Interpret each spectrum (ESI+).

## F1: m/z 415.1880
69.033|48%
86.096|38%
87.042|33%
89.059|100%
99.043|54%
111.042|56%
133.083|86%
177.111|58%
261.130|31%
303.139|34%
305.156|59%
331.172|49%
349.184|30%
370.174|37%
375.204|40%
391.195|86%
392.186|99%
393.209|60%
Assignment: Small ions: 89.059 C4H9O2+, 87.042 C4H7O2+, 86.096 C5H12N+. No formula scored well. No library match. Retention 3.6 min.

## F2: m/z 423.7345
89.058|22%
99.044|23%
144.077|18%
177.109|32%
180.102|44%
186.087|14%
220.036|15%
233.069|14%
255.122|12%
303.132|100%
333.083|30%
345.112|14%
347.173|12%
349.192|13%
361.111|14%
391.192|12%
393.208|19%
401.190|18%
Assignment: Small ions: 89.058 C4H9O2+. No formula scored well. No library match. Retention 3.7 min.

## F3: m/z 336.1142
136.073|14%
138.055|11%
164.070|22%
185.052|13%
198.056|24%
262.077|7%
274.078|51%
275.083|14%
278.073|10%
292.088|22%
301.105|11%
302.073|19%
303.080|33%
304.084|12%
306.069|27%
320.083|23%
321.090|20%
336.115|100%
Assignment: Formula candidates: C16H19FN3O2S+ (96% of fragment height). If right, neutral C16H18FN3O2S, [M+H]+. Assuming C16H19FN3O2S+: assigned ions: 320.083 C15H15FN3O2S+, 306.069 C14H13FN3O2S+, 302.073 C15H13FN3OS+, 292.088 C14H15FN3OS+, 278.073 C13H13FN3OS+, 274.078 C14H13FN3S+, 262.077 C13H13FN3S+, 198.056 C9H12NO2S+, 185.052 C8H10FN2S+, 164.070 C9H10NO2+, 138.055 C7H8NO2+, 136.073 C8H10NO+. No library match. Retention 3.7 min.

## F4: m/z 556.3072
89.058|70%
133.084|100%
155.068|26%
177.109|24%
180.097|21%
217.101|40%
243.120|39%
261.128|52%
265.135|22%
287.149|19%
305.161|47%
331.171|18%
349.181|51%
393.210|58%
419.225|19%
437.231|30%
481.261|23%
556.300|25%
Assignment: Small ions: 89.058 C4H9O2+. No formula scored well. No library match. Retention 3.7 min.

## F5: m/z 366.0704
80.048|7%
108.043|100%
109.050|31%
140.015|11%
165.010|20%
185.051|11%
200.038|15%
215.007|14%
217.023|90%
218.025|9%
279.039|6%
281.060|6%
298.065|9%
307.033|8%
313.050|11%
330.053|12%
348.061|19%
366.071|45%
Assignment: Formula candidates: C9H22NO10P2+ (100% of fragment height). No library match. Retention 3.8 min.

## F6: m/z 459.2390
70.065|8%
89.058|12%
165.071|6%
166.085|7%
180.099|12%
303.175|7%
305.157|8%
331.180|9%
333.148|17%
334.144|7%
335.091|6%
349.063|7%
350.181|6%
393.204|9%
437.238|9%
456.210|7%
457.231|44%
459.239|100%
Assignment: Small ions: 89.058 C4H9O2+, 70.065 C4H8N+. No formula scored well. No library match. Retention 3.9 min.

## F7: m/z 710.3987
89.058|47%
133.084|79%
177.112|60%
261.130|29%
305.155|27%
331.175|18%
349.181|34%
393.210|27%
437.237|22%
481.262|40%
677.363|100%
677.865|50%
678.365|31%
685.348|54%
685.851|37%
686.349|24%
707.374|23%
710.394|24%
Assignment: Small ions: 89.058 C4H9O2+. No formula scored well. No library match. Retention 3.9 min.

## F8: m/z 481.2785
87.044|20% "C4H7O2+"
89.058|73% "C4H9O2+"
111.043|17% "C6H7O2+"
113.059|14% "C6H9O2+"
124.079|16%
131.068|17% "C6H11O3+"
133.085|100% "C6H13O3+"
137.057|13% "C8H9O2+"
155.068|19% "C8H11O3+"
177.108|18%
217.101|9% "C17H13+"
239.147|9% "C10H23O6+"
349.180|15% "C16H29O8+"
350.182|11%
393.207|11%
415.256|9%
437.231|22%
459.272|11%
Assignment: Tentative composition C26H41O8+. A better scan would help confirm this. Estimated probability 0.67. Retention 4.0 min.

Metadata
Sample origin: Homo sapiens
MS platform: maXis
Study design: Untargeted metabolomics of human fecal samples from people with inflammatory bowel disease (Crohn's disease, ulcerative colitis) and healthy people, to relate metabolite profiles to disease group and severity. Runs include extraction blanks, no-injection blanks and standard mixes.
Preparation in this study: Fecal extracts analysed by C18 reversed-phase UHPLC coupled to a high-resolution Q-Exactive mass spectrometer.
Sample metadata: material: feces; clinical group: Crohn's disease
Project: IBD Severity Part 2 Human Samples
Tags: Human, IBD, Fecal, Serum
Accession: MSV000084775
